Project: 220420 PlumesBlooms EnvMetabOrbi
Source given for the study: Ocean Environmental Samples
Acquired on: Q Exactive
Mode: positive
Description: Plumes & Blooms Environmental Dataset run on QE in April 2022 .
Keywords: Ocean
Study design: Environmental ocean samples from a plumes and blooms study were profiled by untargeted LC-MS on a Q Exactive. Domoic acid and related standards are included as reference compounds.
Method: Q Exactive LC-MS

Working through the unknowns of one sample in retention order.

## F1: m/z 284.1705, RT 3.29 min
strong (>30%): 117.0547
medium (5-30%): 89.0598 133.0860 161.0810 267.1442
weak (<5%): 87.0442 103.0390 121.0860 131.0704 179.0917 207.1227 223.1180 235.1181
Tentatively COC(=O)COCCOCCOCCOCCO (C11H22O7, [M+NH4]+).
Chance of each structure for C11H22O7 [M+NH4]+: COC(=O)COCCOCCOCCOCCO 69%; other 31%
Peaks: 267.1442 = C11H23O7+ (loss of NH3); 133.0860 = C6H13O3+; 117.0547 = C5H9O3+; 89.0598 = C4H9O2+

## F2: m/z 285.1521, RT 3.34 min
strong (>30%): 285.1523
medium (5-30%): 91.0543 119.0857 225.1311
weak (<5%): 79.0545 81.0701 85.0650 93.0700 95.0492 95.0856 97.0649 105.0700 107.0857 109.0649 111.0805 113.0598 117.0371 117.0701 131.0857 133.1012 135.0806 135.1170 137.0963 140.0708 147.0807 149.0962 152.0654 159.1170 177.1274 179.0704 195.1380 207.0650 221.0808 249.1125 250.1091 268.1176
Tentative composition C15H25O3S+.
Peaks: 285.1523 = C15H25O3S+ (precursor); 225.1311 = C13H21OS+ (loss of C2H4O2); 195.1380 = C12H19O2+ (loss of C3H6OS); 179.0704 = C10H11O3+; 177.1274 = C12H17O+; 159.1170 = C12H15+; 152.0654 = C9H12S+•; 149.0962 = C10H13O+; 147.0807 = C10H11O+; 137.0963 = C9H13O+; 135.1170 = C10H15+; 135.0806 = C9H11O+; 133.1012 = C10H13+; 131.0857 = C10H11+; 119.0857 = C9H11+; 117.0701 = C9H9+; 117.0371 = C5H9OS+; 113.0598 = C6H9O2+; 111.0805 = C7H11O+; 109.0649 = C7H9O+; 107.0857 = C8H11+; 105.0700 = C8H9+; 97.0649 = C6H9O+; 95.0856 = C7H11+; 95.0492 = C6H7O+; 93.0700 = C7H9+; 91.0543 = C7H7+; 85.0650 = C5H9O+; 81.0701 = C6H9+; 79.0545 = C6H7+

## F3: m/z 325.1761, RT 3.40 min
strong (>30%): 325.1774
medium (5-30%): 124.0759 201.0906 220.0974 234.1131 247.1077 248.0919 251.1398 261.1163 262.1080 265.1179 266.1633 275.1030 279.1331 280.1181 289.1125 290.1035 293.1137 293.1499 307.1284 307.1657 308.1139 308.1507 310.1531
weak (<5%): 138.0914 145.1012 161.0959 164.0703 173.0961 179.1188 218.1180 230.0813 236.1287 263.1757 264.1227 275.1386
Tentative composition C16H25N2O5+.
Peaks: 325.1774 = C16H25N2O5+ (precursor); 310.1531 = C15H22N2O5+•; 307.1657 = C16H23N2O4+ (loss of H2O); 293.1499 = C15H21N2O4+ (loss of CH4O); 280.1181 = C14H18NO5+ (loss of C2H7N); 275.1386 = C15H19N2O3+ (loss of CH6O2); 266.1633 = C14H22N2O3+•; 265.1179 = C13H17N2O4+ (loss of C3H8O); 264.1227 = C14H18NO4+ (loss of C2H7NO); 263.1757 = C15H23N2O2+ (loss of CH2O3); 262.1080 = C14H16NO4+ (loss of C2H9NO); 251.1398 = C13H19N2O3+ (loss of C3H6O2); 248.0919 = C13H14NO4+ (loss of C3H11NO); 247.1077 = C13H15N2O3+ (loss of C3H10O2); 236.1287 = C13H18NO3+ (loss of C3H7NO2); 234.1131 = C13H16NO3+ (loss of C3H9NO2); 230.0813 = C13H12NO3+ (loss of C3H13NO2); 220.0974 = C12H14NO3+; 218.1180 = C13H16NO2+; 201.0906 = C13H13O2+; 179.1188 = C10H15N2O+; 173.0961 = C12H13O+; 164.0703 = C9H10NO2+; 161.0959 = C11H13O+; 145.1012 = C11H13+; 138.0914 = C8H12NO+; 124.0759 = C7H10NO+

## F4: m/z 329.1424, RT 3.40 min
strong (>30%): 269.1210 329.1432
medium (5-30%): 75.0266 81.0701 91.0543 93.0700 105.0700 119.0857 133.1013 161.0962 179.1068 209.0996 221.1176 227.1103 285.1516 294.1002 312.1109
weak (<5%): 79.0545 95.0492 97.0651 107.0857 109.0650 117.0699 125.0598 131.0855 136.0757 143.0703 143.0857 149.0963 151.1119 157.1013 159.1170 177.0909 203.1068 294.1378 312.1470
Losses from the precursor: CO2 to 285.1516, C2H4O2 to 269.1210. Small ions: 159.1170 C12H15+, 157.1013 C12H13+, 151.1119 C10H15O+, 149.0963 C10H13O+, 143.0857 C11H11+, 143.0703 C7H11O3+, 136.0757 C8H10NO+, 133.1013 C10H13+, 131.0855 C10H11+, 125.0598 C7H9O2+, 119.0857 C9H11+, 117.0699 C9H9+, 109.0650 C7H9O+, 107.0857 C8H11+, 105.0700 C8H9+, 97.0651 C6H9O+, 95.0492 C6H7O+, 93.0700 C7H9+, 91.0543 C7H7+, 81.0701 C6H9+, 79.0545 C6H7+. Often a marker: 91.0543 (benzyl or tropylium); isomers are possible. Candidate ion formulas, none certain: C16H25O5S+ (92% of fragment height).

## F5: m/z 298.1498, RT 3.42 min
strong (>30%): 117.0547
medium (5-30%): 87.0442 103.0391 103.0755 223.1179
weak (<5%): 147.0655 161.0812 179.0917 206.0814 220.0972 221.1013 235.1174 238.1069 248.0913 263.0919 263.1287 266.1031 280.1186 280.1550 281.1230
Tentatively COC(=O)COCCOCCOCCOCC(=O)O (C11H20O8, [M+NH4]+).
Chance of each structure for C11H20O8 [M+NH4]+: COC(=O)COCCOCCOCCOCC(=O)O 57%; other 43%
Peaks: 235.1174 = C10H19O6+ (loss of CH5NO2); 223.1179 = C9H19O6+ (loss of C2H5NO2); 161.0812 = C7H13O4+; 117.0547 = C5H9O3+; 103.0755 = C5H11O2+; 103.0391 = C4H7O3+; 87.0442 = C4H7O2+

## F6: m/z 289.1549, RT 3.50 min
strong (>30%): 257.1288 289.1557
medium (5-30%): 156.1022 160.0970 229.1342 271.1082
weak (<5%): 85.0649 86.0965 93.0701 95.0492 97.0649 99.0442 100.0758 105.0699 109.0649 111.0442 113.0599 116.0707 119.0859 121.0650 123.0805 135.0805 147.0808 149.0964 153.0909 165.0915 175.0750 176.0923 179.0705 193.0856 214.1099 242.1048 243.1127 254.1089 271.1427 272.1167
Tentatively COC(=O)c1ccc(C)cc1C1=NC(C)(C(C)C)C(=O)N1 (C16H20N2O3, [M+H]+).
Chance of each structure for C16H20N2O3 [M+H]+: COC(=O)c1ccc(C)cc1C1=NC(C)(C(C)C)C(=O)N1 59%; Imazamethabenz methyl (meta), COC(=O)c1cc(C)ccc1C1=NC(C)(C(C)C)C(=O)N1 16%; Rollipyrrole, C=CC1=C(C)C(=O)NC1(C=C1NC(=O)C(CC)=C1C)OC 6%; CCC1=C(C)C(=O)NC1=Cc1[nH]c(C)c(C(=O)OC)c1C 4%; other 15%
Peaks: 289.1557 = C16H21N2O3+ (precursor); 257.1288 = C15H17N2O2+ (loss of CH4O); 229.1342 = C14H17N2O+ (loss of C2H4O2); 160.0970 = C7H14NO3+; 156.1022 = C8H14NO2+

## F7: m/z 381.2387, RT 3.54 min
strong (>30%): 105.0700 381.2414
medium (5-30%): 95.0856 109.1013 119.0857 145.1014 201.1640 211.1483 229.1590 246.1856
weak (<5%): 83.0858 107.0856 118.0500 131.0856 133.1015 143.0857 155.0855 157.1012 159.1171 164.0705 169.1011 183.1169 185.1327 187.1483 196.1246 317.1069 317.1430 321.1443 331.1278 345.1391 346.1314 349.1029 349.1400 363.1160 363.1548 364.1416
Small ions: 169.1011 C13H13+, 157.1012 C12H13+, 145.1014 C11H13+, 131.0856 C10H11+, 119.0857 C9H11+, 118.0500 C4H8NO3+, 109.1013 C8H13+, 105.0700 C8H9+, 95.0856 C7H11+. Candidate ion formulas, none certain: C20H33N2O5+ (75% of fragment height).

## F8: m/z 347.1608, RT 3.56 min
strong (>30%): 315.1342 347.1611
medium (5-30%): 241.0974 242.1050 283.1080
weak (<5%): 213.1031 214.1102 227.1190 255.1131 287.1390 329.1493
Tentatively COc1cc(-c2nc3c(n2O)C(=O)CC(C)(C)C3)cc(OC)c1OC or a related isomer (C18H22N2O5, [M+H]+).
Peaks: 347.1611 = C18H23N2O5+ (precursor); 315.1342 = C17H19N2O4+ (loss of CH4O); 287.1390 = C16H19N2O3+ (loss of C2H4O2); 283.1080 = C16H15N2O3+ (loss of C2H8O2); 255.1131 = C15H15N2O2+ (loss of C3H8O3); 241.0974 = C14H13N2O2+

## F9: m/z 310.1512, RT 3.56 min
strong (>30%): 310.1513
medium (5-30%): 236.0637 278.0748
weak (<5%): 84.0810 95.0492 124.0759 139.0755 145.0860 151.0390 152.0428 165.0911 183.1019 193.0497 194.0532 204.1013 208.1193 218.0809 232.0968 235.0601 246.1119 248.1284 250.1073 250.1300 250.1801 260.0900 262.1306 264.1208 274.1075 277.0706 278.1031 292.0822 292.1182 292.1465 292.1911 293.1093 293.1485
Losses from the precursor: C2H4O2 to 250.1300. Small ions: 145.0860 C7H13O3+, 139.0755 C8H11O2+, 124.0759 C7H10NO+, 95.0492 C6H7O+, 84.0810 C5H10N+.

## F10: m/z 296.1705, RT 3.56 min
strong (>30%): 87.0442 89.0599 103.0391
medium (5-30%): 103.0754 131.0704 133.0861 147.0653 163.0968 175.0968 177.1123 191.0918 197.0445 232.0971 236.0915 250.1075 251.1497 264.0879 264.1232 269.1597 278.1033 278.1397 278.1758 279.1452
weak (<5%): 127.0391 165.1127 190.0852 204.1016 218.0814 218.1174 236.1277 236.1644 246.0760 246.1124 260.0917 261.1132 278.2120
Tentatively 1,4,7,10,13,16-hexaoxacyclooctadecan-2-one, O=C1COCCOCCOCCOCCOCCO1 (C12H22O7, [M+NH4]+).
Chance of each structure for C12H22O7 [M+NH4]+: 1,4,7,10,13,16-hexaoxacyclooctadecan-2-one, O=C1COCCOCCOCCOCCOCCO1 64%; other 36%
Peaks: 269.1597 = C11H25O7+ (loss of HCN); 251.1497 = C11H23O6+ (loss of CH3NO); 191.0918 = C8H15O5+; 177.1123 = C8H17O4+; 175.0968 = C8H15O4+; 163.0968 = C7H15O4+; 147.0653 = C6H11O4+; 133.0861 = C6H13O3+; 131.0704 = C6H11O3+; 103.0754 = C5H11O2+; 103.0391 = C4H7O3+; 89.0599 = C4H9O2+; 87.0442 = C4H7O2+

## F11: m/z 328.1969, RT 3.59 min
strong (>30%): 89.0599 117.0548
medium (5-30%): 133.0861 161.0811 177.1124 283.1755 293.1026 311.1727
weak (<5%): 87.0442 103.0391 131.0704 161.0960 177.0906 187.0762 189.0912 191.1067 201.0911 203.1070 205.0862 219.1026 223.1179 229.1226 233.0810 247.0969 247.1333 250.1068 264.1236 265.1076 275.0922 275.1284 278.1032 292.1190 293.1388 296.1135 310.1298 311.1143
Tentatively COC(=O)COCCOCCOCCOCCOCCO or a related isomer (C13H26O8, [M+NH4]+).
Chance of each structure for C13H26O8 [M+NH4]+: COC(=O)COCCOCCOCCOCCOCCO 24%; other 76%
Peaks: 283.1755 = C12H27O7+ (loss of CH3NO); 177.1124 = C8H17O4+; 161.0811 = C7H13O4+; 133.0861 = C6H13O3+; 117.0548 = C5H9O3+; 89.0599 = C4H9O2+

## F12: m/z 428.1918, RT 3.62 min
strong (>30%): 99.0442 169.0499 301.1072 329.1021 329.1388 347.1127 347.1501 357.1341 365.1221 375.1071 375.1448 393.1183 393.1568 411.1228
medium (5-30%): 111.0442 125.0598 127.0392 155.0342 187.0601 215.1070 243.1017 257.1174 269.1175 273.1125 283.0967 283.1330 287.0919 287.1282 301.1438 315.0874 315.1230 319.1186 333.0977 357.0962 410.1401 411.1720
C20H30NO9+; most likely C20H26O9 as [M+NH4]+. No structure assigned.
Peaks: 375.1448 = C20H23O7+ (loss of 2 H2O + NH3); 357.1341 = C20H21O6+ (loss of H9NO3); 347.1501 = C19H23O6+ (loss of CH7NO3); 347.1127 = C18H19O7+ (loss of C2H11NO2); 333.0977 = C17H17O7+ (loss of C3H13NO2); 329.1388 = C19H21O5+ (loss of CH9NO4); 329.1021 = C18H17O6+ (loss of C2H13NO3); 319.1186 = C17H19O6+; 315.1230 = C18H19O5+; 315.0874 = C17H15O6+; 301.1438 = C18H21O4+; 301.1072 = C17H17O5+; 287.1282 = C17H19O4+; 283.1330 = C18H19O3+; 283.0967 = C17H15O4+; 269.1175 = C17H17O3+; 215.1070 = C14H15O2+; 187.0601 = C8H11O5+; 169.0499 = C8H9O4+; 155.0342 = C7H7O4+; 127.0392 = C6H7O3+; 125.0598 = C7H9O2+; 111.0442 = C6H7O2+; 99.0442 = C5H7O2+

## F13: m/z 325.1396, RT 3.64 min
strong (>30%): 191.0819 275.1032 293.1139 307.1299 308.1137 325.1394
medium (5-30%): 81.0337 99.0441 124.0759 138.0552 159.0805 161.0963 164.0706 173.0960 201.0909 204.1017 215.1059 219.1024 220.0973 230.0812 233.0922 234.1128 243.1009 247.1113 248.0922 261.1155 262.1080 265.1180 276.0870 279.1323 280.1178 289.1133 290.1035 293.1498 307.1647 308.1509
[M+H]+ of C15H20N2O6; probably Quinoxalinedione + 2Methyl +, Cc1cc2[nH]c(=O)c(=O)n(CC(O)C(O)C(O)CO)c2cc1C or a near isomer.
Chance of each structure for C15H20N2O6 [M+H]+: Quinoxalinedione + 2Methyl +, Cc1cc2[nH]c(=O)c(=O)n(CC(O)C(O)C(O)CO)c2cc1C 26%; other 74%
Peaks: 325.1394 = C15H21N2O6+ (precursor); 308.1137 = C15H18NO6+ (loss of NH3); 307.1299 = C15H19N2O5+ (loss of H2O); 293.1139 = C14H17N2O5+ (loss of CH4O); 290.1035 = C15H16NO5+ (loss of H2O + NH3); 280.1178 = C14H18NO5+ (loss of CH3NO); 276.0870 = C14H14NO5+ (loss of CH7NO); 275.1032 = C14H15N2O4+ (loss of CH6O2); 265.1180 = C13H17N2O4+ (loss of C2H4O2); 262.1080 = C14H16NO4+ (loss of CH5NO2); 248.0922 = C13H14NO4+ (loss of C2H7NO2); 234.1128 = C13H16NO3+ (loss of C2H5NO3); 233.0922 = C12H13N2O3+ (loss of C3H8O3); 230.0812 = C13H12NO3+ (loss of C2H9NO3); 220.0973 = C12H14NO3+; 219.1024 = C13H15O3+; 204.1017 = C12H14NO2+; 201.0909 = C13H13O2+; 191.0819 = C10H11N2O2+; 173.0960 = C12H13O+; 164.0706 = C9H10NO2+; 161.0963 = C11H13O+; 159.0805 = C11H11O+; 138.0552 = C7H8NO2+; 124.0759 = C7H10NO+; 99.0441 = C5H7O2+; 81.0337 = C5H5O+

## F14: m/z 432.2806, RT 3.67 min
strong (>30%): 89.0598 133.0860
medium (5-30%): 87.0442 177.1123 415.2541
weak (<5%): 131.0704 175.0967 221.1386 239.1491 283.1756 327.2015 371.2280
Likely Nonaethylene glycol, OCCOCCOCCOCCOCCOCCOCCOCCOCCO (C18H38O10, [M+NH4]+).
Chance of each structure for C18H38O10 [M+NH4]+: Nonaethylene glycol, OCCOCCOCCOCCOCCOCCOCCOCCOCCO 88%; other 12%
Peaks: 415.2541 = C18H39O10+ (loss of NH3); 177.1123 = C8H17O4+ from *CCOCCOCCOCCO; 133.0860 = C6H13O3+ from *CCOCCOCCO; 89.0598 = C4H9O2+ from *CCOCCO; 87.0442 = C4H7O2+

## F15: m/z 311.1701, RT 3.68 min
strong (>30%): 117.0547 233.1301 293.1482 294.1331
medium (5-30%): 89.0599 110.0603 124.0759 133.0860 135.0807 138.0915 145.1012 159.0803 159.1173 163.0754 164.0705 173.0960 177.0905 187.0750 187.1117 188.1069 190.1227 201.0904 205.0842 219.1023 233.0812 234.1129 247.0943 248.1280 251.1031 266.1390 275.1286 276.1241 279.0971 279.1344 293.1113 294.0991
C13H27O8+; most likely C13H26O8 as [M+H]+. No structure assigned.
